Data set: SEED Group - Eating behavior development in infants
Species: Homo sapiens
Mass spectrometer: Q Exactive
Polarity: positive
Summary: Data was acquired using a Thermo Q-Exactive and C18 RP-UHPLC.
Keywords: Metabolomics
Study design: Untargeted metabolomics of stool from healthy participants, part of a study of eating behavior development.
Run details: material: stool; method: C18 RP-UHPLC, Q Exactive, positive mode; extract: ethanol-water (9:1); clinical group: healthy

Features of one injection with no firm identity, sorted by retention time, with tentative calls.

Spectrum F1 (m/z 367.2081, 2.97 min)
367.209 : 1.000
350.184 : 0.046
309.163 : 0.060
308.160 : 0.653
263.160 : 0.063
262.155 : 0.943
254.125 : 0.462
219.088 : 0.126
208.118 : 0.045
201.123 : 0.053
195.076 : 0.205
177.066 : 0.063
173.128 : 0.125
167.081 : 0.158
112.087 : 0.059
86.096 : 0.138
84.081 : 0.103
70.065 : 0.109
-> Low-mass fragments fit 86.096 C5H12N+, 84.081 C5H10N+, 70.065 C4H8N+.

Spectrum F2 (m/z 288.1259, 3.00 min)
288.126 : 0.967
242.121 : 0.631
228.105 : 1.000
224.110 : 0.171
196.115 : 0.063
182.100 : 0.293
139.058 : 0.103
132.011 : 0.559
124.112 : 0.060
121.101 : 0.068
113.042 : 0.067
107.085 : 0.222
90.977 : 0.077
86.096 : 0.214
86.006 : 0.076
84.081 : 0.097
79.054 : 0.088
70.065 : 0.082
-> Likely formula C13H21NO4S ([M+H]+, ion C13H22NO4S+). (p = 0.89).
Peak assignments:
288.126 precursor
242.121 C12H20NO2S+
228.105 C11H18NO2S+
224.110 C12H18NOS+
196.115 C11H18NS+
182.100 C10H16NS+
139.058 C8H11S+
132.011 C4H6NO2S+
124.112 C8H14N+
121.101 C9H13+
113.042 C6H9S+
107.085 C8H11+
86.096 C5H12N+
86.006 C3H4NS+
84.081 C5H10N+
79.054 C6H7+
70.065 C4H8N+

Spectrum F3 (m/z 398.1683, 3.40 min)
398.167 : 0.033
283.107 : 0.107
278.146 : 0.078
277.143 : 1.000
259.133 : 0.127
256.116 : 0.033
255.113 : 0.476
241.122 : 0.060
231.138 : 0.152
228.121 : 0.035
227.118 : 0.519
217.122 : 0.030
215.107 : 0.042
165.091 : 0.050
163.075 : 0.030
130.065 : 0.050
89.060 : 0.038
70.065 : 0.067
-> Ion formula probably C21H24N3O5+. A better scan would help confirm this. (p = 0.61).
Peak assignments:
398.167 precursor
283.107 C16H15N2O3+
277.143 C16H21O4+
259.133 C16H19O3+
255.113 C15H15N2O2+
241.122 C16H17O2+
231.138 C15H19O2+
227.118 C14H15N2O+
215.107 C14H15O2+
165.091 C10H13O2+
130.065 C9H8N+
70.065 C4H8N+

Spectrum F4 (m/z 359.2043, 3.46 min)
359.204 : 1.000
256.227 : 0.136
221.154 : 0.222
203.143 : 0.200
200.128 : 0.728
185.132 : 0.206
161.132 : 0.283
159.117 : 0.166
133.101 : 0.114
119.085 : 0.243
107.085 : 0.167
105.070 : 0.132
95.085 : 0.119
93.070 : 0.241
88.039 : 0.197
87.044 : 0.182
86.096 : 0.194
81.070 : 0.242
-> Low-mass fragments fit 161.132 C12H17+, 159.117 C12H15+, 119.085 C9H11+, 107.085 C8H11+, 105.070 C8H9+, 95.085 C7H11+, 93.070 C7H9+, 88.039 C3H6NO2+, 87.044 C4H7O2+, 86.096 C5H12N+, 81.070 C6H9+. Possible markers: 86.096 (leucine or isoleucine immonium).

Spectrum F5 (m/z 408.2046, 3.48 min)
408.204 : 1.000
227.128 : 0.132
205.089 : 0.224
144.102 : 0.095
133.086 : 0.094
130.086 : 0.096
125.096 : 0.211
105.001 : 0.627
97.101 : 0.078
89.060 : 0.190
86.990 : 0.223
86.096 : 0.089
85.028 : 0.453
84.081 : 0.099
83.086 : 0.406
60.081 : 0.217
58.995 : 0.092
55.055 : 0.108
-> Formula candidates: C18H34NO7S+ 0.71. Under C18H34NO7S+: peaks explained: 227.128 C12H19O4+, 205.089 C9H17O3S+, 125.096 C8H13O+, 105.001 C3H5O2S+, 97.101 C7H13+, 89.060 C4H9O2+, 86.990 C3H3OS+, 85.028 C4H5O2+, 83.086 C6H11+, 58.995 C2H3S+, 55.055 C4H7+.

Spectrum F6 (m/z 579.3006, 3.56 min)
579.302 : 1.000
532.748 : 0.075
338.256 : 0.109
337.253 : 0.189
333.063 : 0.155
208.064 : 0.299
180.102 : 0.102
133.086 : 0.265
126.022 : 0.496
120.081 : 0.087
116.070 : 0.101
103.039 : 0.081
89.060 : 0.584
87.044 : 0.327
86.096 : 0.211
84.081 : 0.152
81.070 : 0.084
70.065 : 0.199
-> Low-mass fragments fit 120.081 C8H10N+, 116.070 C5H10NO2+, 103.039 C4H7O3+, 89.060 C4H9O2+, 87.044 C4H7O2+, 86.096 C5H12N+, 84.081 C5H10N+, 81.070 C6H9+, 70.065 C4H8N+. Possible markers: 89.060 (polyethylene glycol unit), 86.096 (leucine or isoleucine immonium), 84.081 (lysine or pipecolate immonium).

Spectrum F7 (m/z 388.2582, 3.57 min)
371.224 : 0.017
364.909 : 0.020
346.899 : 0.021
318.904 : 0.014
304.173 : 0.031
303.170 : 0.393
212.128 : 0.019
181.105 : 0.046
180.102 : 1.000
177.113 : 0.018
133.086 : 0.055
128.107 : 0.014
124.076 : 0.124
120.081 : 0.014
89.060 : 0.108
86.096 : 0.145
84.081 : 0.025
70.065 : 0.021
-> Low-mass fragments fit 89.060 C4H9O2+, 86.096 C5H12N+. Formula candidates: C22H34N3O3+ 0.29.

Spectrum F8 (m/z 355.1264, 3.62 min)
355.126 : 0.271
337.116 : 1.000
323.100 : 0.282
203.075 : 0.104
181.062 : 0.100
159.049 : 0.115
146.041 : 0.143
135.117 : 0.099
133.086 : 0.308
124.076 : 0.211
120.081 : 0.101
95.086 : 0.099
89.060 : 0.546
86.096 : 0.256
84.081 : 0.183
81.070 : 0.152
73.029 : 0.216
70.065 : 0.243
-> Mass differences fit H2O to 337.116, CH4O to 323.100. Low-mass fragments fit 135.117 C10H15+, 120.081 C8H10N+, 95.086 C7H11+, 89.060 C4H9O2+, 86.096 C5H12N+, 84.081 C5H10N+, 81.070 C6H9+, 73.029 C3H5O2+, 70.065 C4H8N+. Possible markers: 89.060 (polyethylene glycol unit), 86.096 (leucine or isoleucine immonium), 84.081 (lysine or pipecolate immonium). Formula candidates: C17H20N2NaO5+ 0.19.

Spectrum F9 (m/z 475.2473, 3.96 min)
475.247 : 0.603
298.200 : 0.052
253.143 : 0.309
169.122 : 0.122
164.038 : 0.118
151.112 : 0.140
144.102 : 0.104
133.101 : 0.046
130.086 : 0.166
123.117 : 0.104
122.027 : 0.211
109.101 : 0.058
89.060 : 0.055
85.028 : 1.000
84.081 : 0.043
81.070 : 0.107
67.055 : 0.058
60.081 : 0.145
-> Likely formula C22H38N2O7S ([M+H]+, ion C22H39N2O7S+). (p = 0.79).
Chance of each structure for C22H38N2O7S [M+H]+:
CCCCCC=CC(CC(=O)OC(CC(=O)[O-])C[N+](C)(C)C)SCC(NC(C)=O)C(=O)O (in silico): 0.15
other: 0.85
Peak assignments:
475.247 precursor
298.200 C16H28NO4+
253.143 C14H21O4+
169.122 C10H17O2+
164.038 C5H10NO3S+
151.112 C10H15O+
144.102 C7H14NO2+
130.086 C6H12NO2+
123.117 C9H15+
122.027 C3H8NO2S+
109.101 C8H13+
89.060 C4H9O2+
85.028 C4H5O2+
84.081 C5H10N+
81.070 C6H9+
67.055 C5H7+
60.081 C3H10N+

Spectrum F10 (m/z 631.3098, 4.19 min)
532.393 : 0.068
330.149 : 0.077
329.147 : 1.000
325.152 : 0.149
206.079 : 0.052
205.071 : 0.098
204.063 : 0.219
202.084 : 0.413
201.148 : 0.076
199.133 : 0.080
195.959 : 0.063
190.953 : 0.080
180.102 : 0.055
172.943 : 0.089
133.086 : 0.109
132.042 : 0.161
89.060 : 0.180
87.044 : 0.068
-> Likely formula C33H44N4O7 ([M+Na]+, ion C33H44N4NaO7+). Another ion of the same compound would help confirm this. (p = 0.74).
Peak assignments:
206.079 C9H13NNaO3+
204.063 C9H11NNaO3+
202.084 C10H13NNaO2+
201.148 C11H21O3+
199.133 C11H19O3+
180.102 C10H14NO2+
132.042 C6H7NNaO+
87.044 C4H7O2+

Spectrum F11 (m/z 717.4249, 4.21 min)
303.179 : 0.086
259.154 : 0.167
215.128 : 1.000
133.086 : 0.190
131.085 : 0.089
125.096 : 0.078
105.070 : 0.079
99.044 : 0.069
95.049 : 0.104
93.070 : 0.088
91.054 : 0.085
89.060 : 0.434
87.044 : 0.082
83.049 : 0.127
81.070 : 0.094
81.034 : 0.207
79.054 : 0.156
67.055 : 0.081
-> Likely formula C33H64O16 ([M+H]+, ion C33H65O16+). (p = 0.88).
Chance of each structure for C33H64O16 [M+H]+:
O=C(O)CCCCCCCC(=O)OCCOCCOCCOCCOCCOCCOCCOCCOCCOCCOCCOCCO (in silico): 0.09
O=C(CCCCCCCC(=O)OCCOCCOCCOCCOCCOCCO)OCCOCCOCCOCCOCCOCCO (in silico): 0.03
other: 0.88
Peak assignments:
303.179 C15H27O6+
259.154 C13H23O5+
215.128 C11H19O4+
131.085 C10H11+
125.096 C8H13O+
105.070 C8H9+
99.044 C5H7O2+
95.049 C6H7O+
93.070 C7H9+
91.054 C7H7+
89.060 C4H9O2+
87.044 C4H7O2+
83.049 C5H7O+
81.070 C6H9+
81.034 C5H5O+
79.054 C6H7+
67.055 C5H7+

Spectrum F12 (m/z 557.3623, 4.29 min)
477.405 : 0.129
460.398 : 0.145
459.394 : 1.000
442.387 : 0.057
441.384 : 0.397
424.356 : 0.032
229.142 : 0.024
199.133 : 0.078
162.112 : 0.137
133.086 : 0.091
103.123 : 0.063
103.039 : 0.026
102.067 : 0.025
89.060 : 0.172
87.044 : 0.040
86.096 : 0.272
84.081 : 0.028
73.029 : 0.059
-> Likely formula C29H52N2O6S ([M+H]+, ion C29H53N2O6S+). Likely class: Steroids and steroid derivatives. (p = 0.89).
Chance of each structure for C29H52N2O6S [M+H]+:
CC(CCC(=O)NCCCCCN)C1CCC2C3CCC4CC(OS(=O)(=O)O)CCC4(C)C3CC(O)C12C (in silico): 0.08
CC(CCC(=O)NCCCCCN)C1CCC2C3C(O)CC4CC(OS(=O)(=O)O)CCC4(C)C3CCC12C (in silico): 0.07
other: 0.85
Peak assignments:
477.405 C29H53N2O3+
459.394 C29H51N2O2+
199.133 C11H19O3+
162.112 C7H16NO3+
103.123 C5H15N2+
86.096 C5H12N+
73.029 C3H5O2+

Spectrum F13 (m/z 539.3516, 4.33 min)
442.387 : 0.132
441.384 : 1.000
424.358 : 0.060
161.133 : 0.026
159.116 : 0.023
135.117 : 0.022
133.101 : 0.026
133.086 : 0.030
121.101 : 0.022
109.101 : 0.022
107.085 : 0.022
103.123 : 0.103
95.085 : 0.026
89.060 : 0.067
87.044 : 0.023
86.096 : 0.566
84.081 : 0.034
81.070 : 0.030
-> Low-mass fragments fit 103.123 C5H15N2+, 89.060 C4H9O2+, 86.096 C5H12N+. Possible markers: 86.096 (leucine or isoleucine immonium).

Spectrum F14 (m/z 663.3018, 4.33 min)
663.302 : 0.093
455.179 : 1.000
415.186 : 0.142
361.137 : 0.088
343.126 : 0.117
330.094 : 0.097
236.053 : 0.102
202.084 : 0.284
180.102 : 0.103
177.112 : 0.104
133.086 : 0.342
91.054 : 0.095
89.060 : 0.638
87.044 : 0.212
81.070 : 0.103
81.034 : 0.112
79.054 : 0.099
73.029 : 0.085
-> Low-mass fragments fit 91.054 C7H7+, 89.060 C4H9O2+, 87.044 C4H7O2+, 81.070 C6H9+, 81.034 C5H5O+, 79.054 C6H7+, 73.029 C3H5O2+. Possible markers: 89.060 (polyethylene glycol unit).

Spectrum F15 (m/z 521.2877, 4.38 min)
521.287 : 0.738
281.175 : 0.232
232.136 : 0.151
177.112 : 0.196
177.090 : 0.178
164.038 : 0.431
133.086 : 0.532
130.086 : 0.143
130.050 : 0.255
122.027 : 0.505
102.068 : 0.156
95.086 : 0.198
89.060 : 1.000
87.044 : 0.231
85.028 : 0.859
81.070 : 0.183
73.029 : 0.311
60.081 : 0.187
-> Low-mass fragments fit 130.050 C5H8NO3+, 95.086 C7H11+, 89.060 C4H9O2+, 87.044 C4H7O2+, 85.028 C4H5O2+, 81.070 C6H9+, 73.029 C3H5O2+, 60.081 C3H10N+. Possible markers: 89.060 (polyethylene glycol unit), 85.028 (the acylcarnitine marker).

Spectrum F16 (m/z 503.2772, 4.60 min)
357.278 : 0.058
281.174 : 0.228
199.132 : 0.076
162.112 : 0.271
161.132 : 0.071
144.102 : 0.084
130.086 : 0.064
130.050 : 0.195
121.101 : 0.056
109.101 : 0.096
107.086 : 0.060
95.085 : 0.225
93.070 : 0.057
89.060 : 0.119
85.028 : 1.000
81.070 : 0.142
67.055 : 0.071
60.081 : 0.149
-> Ion formula probably C24H43N2O7S+. (p = 0.67).
Chance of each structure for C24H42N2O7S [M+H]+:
CCCCCCCC=CC(CC(=O)OC(CC(=O)[O-])C[N+](C)(C)C)SCC(NC(C)=O)C(=O)O (in silico): 0.10
CCCCCCCC=CC(CC(=O)OC(CCC(=O)[O-])[N+](C)(C)C)SCC(NC(C)=O)C(=O)O (in silico): 0.04
other: 0.86
Peak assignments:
281.174 C16H25O4+
199.132 C11H19O3+
162.112 C7H16NO3+
161.132 C12H17+
144.102 C7H14NO2+
130.086 C6H12NO2+
130.050 C5H8NO3+
121.101 C9H13+
109.101 C8H13+
107.086 C8H11+
95.085 C7H11+
93.070 C7H9+
85.028 C4H5O2+
81.070 C6H9+
67.055 C5H7+
60.081 C3H10N+

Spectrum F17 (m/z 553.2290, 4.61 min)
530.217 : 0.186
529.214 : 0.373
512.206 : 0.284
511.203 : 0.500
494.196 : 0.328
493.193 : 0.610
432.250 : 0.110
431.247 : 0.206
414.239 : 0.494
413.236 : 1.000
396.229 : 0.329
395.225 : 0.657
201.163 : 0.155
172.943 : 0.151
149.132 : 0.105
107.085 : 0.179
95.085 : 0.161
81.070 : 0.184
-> Low-mass fragments fit 149.132 C11H17+, 107.085 C8H11+, 95.085 C7H11+, 81.070 C6H9+.

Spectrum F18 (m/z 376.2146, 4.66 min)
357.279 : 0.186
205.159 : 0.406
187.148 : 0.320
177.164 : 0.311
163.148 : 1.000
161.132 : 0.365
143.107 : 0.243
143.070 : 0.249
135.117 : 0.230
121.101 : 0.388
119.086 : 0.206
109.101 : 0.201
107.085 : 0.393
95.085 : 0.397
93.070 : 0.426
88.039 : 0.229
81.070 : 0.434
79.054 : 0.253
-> Likely formula C18H33NO5S ([M+H]+, ion C18H34NO5S+). (p = 0.87).
Peak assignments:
205.159 C14H21O+
187.148 C14H19+
177.164 C13H21+
163.148 C12H19+
161.132 C12H17+
143.107 C8H15O2+
143.070 C7H11O3+
135.117 C10H15+
121.101 C9H13+
119.086 C9H11+
109.101 C8H13+
107.085 C8H11+
95.085 C7H11+
93.070 C7H9+
88.039 C3H6NO2+
81.070 C6H9+
79.054 C6H7+

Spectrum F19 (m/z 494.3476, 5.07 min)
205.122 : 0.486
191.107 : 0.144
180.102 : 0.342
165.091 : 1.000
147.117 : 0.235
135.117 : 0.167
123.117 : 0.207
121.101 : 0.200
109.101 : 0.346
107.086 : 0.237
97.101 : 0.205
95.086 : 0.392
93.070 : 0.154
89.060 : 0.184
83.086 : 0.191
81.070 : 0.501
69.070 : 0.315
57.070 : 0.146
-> Ion formula probably C28H48NO6+. (p = 0.77).
Peak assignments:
205.122 C13H17O2+
191.107 C12H15O2+
180.102 C10H14NO2+
165.091 C10H13O2+
147.117 C11H15+
135.117 C10H15+
123.117 C9H15+
121.101 C9H13+
109.101 C8H13+
107.086 C8H11+
97.101 C7H13+
95.086 C7H11+
93.070 C7H9+
83.086 C6H11+
81.070 C6H9+
69.070 C5H9+
57.070 C4H9+

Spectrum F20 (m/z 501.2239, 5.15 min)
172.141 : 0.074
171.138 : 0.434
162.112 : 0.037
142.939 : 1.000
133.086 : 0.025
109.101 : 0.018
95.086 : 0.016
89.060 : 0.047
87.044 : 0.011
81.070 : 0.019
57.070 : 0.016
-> Formula candidates: C26H38KO7+ 0.13.

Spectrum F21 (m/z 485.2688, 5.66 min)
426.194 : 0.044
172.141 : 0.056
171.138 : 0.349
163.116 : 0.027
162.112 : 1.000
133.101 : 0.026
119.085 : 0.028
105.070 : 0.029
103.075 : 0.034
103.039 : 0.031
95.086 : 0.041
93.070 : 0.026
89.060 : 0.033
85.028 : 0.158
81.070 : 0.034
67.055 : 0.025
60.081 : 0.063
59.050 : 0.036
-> Low-mass fragments fit 85.028 C4H5O2+, 60.081 C3H10N+. Possible markers: 85.028 (the acylcarnitine marker).

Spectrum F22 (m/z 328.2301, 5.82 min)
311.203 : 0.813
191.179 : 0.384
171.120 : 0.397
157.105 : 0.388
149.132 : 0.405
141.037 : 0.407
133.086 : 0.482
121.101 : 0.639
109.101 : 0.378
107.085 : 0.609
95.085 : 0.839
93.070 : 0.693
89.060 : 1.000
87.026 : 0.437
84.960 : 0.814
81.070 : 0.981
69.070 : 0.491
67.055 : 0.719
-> Ion formula probably C18H34NO2S+. (p = 0.89).
Peak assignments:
311.203 C18H31O2S+
191.179 C14H23+
171.120 C10H19S+
157.105 C9H17S+
149.132 C11H17+
141.037 C7H9OS+
121.101 C9H13+
109.101 C8H13+
107.085 C8H11+
95.085 C7H11+
93.070 C7H9+
87.026 C4H7S+
81.070 C6H9+
69.070 C5H9+
67.055 C5H7+

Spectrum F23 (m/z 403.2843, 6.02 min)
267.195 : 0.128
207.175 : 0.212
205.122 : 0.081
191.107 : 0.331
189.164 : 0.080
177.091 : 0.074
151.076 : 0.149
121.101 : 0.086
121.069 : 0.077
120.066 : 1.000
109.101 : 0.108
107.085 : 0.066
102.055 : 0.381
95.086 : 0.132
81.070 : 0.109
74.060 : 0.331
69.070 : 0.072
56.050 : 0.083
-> Ion formula probably C25H39O4+. A better scan would help confirm this. Much of the strong signal is not assigned to this ion.

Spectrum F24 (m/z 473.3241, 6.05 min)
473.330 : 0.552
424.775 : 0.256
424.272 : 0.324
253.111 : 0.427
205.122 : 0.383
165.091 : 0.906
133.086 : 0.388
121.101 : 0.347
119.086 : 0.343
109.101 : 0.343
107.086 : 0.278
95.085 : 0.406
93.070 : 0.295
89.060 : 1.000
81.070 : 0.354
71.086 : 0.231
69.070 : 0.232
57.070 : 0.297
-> Low-mass fragments fit 121.101 C9H13+, 119.086 C9H11+, 109.101 C8H13+, 107.086 C8H11+, 95.085 C7H11+, 93.070 C7H9+, 89.060 C4H9O2+, 81.070 C6H9+, 71.086 C5H11+, 69.070 C5H9+, 57.070 C4H9+. Possible markers: 89.060 (polyethylene glycol unit).

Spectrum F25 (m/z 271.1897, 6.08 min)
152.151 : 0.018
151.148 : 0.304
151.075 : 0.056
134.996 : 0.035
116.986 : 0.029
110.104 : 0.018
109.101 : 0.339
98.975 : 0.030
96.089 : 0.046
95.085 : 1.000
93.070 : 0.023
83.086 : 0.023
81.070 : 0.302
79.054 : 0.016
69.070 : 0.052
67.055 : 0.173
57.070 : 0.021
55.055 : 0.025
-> Likely formula C15H26O4 ([M+H]+, ion C15H27O4+). (p = 0.89).
Peak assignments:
151.148 C11H19+
109.101 C8H13+
95.085 C7H11+
81.070 C6H9+
69.070 C5H9+
67.055 C5H7+
